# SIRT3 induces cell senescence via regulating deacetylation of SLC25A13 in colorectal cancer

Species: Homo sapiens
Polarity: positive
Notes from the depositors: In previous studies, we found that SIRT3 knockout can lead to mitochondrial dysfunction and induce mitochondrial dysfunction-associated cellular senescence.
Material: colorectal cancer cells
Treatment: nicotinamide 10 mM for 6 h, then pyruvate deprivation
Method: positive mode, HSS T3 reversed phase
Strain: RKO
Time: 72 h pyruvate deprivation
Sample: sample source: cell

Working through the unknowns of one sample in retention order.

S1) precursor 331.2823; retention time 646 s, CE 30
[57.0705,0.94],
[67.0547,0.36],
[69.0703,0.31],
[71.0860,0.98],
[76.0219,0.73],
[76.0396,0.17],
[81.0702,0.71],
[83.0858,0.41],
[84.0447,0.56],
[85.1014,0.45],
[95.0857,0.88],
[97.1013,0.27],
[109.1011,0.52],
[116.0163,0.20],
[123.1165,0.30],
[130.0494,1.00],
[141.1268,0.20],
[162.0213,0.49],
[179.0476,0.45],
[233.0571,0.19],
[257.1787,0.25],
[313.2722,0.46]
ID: Composition C19H39O4+; not identified further. The spectrum may be mixed.
Fragment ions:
- 313.2722 C19H37O3+ loss of H2O
- 141.1268 C9H17O+
- 123.1165 C9H15+
- 109.1011 C8H13+
- 97.1013 C7H13+
- 95.0857 C7H11+
- 85.1014 C6H13+
- 83.0858 C6H11+
- 81.0702 C6H9+
- 71.0860 C5H11+
- 69.0703 C5H9+
- 67.0547 C5H7+
- 57.0705 C4H9+

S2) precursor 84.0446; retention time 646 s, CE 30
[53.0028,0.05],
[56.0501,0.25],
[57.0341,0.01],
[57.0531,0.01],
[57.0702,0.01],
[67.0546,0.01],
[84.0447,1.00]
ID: Mass differences fit CO to 56.0501. The spectrum may be mixed.

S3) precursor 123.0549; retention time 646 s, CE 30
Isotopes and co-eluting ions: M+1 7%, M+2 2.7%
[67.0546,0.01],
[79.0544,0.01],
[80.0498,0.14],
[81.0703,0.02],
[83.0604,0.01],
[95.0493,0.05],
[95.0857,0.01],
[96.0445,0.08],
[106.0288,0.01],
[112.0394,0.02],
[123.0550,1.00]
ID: [M+H]+ of C6H6N2O; best candidate, uncertain: Nicotinamide, NC(=O)c1cccnc1. Likely class: Pyridines and derivatives.
Fragment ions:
- 123.0550 C6H7N2O+ precursor
- 106.0288 C6H4NO+ loss of NH3
- 96.0445 C5H6NO+ loss of HCN
- 80.0498 C5H6N+ loss of HNCO
- 67.0546 C5H7+ loss of CN2O
Structure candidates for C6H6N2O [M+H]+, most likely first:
- Nicotinamide, NC(=O)c1cccnc1: 57%
- none of these: 43%

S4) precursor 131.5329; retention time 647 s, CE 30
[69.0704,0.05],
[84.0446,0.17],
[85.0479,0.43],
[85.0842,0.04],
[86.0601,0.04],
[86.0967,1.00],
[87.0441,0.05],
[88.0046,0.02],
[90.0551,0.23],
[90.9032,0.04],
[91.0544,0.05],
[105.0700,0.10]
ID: No confident match or formula. The spectrum may be mixed.

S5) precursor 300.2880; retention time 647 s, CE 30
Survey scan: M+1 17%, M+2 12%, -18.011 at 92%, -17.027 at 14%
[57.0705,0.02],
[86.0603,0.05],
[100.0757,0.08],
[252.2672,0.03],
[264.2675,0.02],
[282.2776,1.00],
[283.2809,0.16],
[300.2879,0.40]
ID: Composition C18H38NO2+; not identified further.

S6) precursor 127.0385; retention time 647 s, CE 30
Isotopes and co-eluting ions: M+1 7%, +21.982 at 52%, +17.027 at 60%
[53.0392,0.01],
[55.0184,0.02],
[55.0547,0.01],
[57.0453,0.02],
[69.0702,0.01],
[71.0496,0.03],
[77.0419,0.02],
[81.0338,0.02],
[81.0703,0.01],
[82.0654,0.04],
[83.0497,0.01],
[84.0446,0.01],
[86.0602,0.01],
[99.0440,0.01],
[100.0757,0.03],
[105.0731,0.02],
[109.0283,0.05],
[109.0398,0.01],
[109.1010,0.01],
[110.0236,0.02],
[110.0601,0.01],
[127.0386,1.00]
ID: Composition C6H7O3+; not identified further.

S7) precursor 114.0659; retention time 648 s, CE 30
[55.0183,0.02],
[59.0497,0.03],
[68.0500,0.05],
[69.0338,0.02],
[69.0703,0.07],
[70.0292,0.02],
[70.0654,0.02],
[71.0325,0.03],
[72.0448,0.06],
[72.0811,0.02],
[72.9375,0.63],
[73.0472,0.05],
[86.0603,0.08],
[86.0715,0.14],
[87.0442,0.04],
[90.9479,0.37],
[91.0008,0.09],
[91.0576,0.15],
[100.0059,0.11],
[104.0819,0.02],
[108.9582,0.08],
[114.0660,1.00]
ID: Best ion formula, uncertain: C4H8N3O+. This spectrum alone may not be enough to confirm it. The spectrum may be mixed.

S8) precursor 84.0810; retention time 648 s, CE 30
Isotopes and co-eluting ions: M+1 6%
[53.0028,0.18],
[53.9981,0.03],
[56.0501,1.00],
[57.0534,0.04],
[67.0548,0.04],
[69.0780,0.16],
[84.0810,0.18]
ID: Best ion formula, uncertain: C5H10N+.
Fragment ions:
- 84.0810 C5H10N+ precursor
- 56.0501 C3H6N+ loss of C2H4
Structure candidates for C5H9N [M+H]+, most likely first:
- Pentanenitrile, CCCCC#N: 11%
- N-ethylcyclopropen-1-amine, CCNC1=CC1: 4%
- none of these: 85%

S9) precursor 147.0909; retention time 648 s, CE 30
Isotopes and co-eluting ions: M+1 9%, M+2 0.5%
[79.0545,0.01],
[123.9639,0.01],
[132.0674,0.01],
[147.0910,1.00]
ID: Ion C9H11N2+, likely [M+H]+ of C9H10N2; structure open.
Fragment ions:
- 147.0910 C9H11N2+ precursor
- 132.0674 C8H8N2+•
- 79.0545 C6H7+ loss of C3H4N2
Structure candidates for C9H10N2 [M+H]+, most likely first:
- Dimethylbenzimidazole, Cc1cc2nc[nH]c2cc1C: 17%
- 2,6-dimethyl-1H-benzimidazole, Cc1ccc2nc(C)[nH]c2c1: 17%
- 2,4-dimethyl-1H-benzimidazole, Cc1nc2c(C)cccc2[nH]1: 4%
- 1,2-dimethylbenzimidazole, Cc1nc2ccccc2n1C: 3%
- none of these: 59%

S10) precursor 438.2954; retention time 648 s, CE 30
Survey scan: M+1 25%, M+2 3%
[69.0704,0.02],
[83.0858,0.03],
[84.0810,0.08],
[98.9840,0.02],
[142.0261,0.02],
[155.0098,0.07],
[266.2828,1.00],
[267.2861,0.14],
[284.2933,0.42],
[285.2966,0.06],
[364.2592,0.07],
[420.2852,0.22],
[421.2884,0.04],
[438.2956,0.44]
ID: Composition C21H45NO6P+; not identified further.

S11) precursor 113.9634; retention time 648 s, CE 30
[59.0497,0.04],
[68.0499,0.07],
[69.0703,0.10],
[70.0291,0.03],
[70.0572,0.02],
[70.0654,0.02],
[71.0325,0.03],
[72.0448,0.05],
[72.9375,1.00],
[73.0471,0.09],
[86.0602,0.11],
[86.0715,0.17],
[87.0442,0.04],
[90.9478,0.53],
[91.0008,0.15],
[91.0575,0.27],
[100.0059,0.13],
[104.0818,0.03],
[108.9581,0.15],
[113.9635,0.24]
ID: Not annotated. The spectrum may be mixed.

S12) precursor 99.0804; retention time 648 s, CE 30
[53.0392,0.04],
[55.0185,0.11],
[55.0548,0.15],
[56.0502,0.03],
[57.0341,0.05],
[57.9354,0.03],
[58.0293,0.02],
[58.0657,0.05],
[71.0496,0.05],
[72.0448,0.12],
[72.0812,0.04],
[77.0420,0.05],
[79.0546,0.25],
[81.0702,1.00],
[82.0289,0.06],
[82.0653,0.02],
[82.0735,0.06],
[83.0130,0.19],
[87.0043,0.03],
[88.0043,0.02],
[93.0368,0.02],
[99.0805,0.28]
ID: Ion C6H11O+, likely [M+H]+ of C6H10O; structure open. The spectrum may be mixed.
Fragment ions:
- 99.0805 C6H11O+ precursor
- 81.0702 C6H9+ loss of H2O
- 71.0496 C4H7O+ loss of C2H4
- 57.0341 C3H5O+ loss of C3H6
- 55.0548 C4H7+ loss of C2H4O
- 55.0185 C3H3O+ loss of C3H8
Structure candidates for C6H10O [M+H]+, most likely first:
- Cyclohexanone, O=C1CCCCC1: 25%
- 3-methylcyclopentanone, CC1CCC(=O)C1: 8%
- 4-hexen-3-one, CC=CC(=O)CC: 7%
- none of these: 60%

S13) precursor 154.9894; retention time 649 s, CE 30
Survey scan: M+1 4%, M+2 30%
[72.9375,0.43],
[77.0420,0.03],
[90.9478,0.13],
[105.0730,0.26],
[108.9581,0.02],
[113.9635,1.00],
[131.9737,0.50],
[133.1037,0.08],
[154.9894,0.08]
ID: Likely inorganic or metal-containing ion.

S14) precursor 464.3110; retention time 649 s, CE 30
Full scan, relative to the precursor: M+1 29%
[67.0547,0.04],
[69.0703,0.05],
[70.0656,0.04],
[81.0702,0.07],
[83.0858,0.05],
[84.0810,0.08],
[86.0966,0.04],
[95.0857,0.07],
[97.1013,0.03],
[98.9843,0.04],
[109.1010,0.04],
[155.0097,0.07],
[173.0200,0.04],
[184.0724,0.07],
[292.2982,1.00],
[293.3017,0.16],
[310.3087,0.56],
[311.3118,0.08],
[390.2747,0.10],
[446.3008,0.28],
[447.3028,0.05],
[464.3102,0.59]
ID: Low-mass fragments fit 95.0857 C7H11+, 84.0810 C5H10N+, 81.0702 C6H9+.

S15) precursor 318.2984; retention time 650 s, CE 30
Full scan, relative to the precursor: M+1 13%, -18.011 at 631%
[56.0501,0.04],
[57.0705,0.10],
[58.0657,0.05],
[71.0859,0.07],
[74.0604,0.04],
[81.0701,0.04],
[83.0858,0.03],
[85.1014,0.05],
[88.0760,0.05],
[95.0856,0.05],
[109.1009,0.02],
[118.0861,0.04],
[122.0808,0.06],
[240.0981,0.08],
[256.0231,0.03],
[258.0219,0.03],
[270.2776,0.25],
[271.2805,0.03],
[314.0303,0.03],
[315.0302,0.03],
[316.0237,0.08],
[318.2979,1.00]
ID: Low-mass fragments fit 122.0808 C4H12NO3+, 118.0861 C5H12NO2+, 109.1009 C8H13+, 95.0856 C7H11+, 88.0760 C4H10NO+, 85.1014 C6H13+, 83.0858 C6H11+, 81.0701 C6H9+, 74.0604 C3H8NO+, 71.0859 C5H11+.

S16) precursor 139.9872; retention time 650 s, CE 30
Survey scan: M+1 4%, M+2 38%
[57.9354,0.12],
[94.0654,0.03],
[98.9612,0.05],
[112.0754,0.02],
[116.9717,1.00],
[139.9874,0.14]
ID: Likely inorganic or metal-containing ion.

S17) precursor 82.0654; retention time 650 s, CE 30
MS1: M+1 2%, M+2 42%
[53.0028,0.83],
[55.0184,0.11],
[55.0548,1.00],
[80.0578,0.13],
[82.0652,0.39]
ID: Best ion formula, uncertain: C5H8N+.

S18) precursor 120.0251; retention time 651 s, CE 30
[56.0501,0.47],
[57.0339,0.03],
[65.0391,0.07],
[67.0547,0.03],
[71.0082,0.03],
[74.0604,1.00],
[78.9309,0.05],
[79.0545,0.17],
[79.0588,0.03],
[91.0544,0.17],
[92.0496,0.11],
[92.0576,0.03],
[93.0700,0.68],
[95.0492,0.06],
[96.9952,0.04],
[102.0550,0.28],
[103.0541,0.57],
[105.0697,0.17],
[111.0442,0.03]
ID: No annotation.

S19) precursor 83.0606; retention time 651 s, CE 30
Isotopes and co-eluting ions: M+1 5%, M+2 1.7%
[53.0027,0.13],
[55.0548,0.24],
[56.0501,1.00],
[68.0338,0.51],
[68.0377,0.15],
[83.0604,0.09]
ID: Ion C4H7N2+, likely [M+H]+ of C4H6N2; structure open.
Fragment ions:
- 83.0604 C4H7N2+ precursor
- 56.0501 C3H6N+ loss of HCN
Structure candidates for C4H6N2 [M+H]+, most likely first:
- Fomepizole, Cc1cn[nH]c1: 23%
- 4-methylimidazole, Cc1cnc[nH]1: 6%
- 1-Methylimidazole, Cn1ccnc1: 5%
- 2-Methylimidazole, Cc1ncc[nH]1: 4%
- none of these: 62%

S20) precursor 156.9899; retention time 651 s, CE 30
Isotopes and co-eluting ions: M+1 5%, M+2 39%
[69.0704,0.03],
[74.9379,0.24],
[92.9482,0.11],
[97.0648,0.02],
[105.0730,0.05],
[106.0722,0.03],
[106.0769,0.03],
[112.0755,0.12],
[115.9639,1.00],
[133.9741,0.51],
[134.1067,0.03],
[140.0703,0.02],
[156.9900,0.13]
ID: Likely inorganic or metal-containing ion. A better scan would help confirm this.

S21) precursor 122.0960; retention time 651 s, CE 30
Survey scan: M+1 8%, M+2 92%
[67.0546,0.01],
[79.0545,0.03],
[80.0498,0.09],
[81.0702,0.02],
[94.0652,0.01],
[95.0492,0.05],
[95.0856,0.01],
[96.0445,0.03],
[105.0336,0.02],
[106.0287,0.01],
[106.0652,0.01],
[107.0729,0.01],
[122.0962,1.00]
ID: Ion C8H12N+, likely [M+H]+ of C8H11N; structure open.
Fragment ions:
- 122.0962 C8H12N+ precursor
- 107.0729 C7H9N+•
- 106.0652 C7H8N+ loss of CH4
- 95.0856 C7H11+ loss of HCN
- 94.0652 C6H8N+ loss of C2H4
- 81.0702 C6H9+ loss of C2H3N
- 80.0498 C5H6N+ loss of C3H6
- 79.0545 C6H7+ loss of C2H5N
- 67.0546 C5H7+ loss of C3H5N

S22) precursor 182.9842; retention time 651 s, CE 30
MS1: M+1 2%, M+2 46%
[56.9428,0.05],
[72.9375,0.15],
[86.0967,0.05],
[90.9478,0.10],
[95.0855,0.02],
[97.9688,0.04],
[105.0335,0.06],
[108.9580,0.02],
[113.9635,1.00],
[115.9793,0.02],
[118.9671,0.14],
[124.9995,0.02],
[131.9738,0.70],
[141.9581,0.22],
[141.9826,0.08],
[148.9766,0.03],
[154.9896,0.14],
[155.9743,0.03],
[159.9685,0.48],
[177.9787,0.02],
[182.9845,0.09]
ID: Likely inorganic or metal-containing ion.
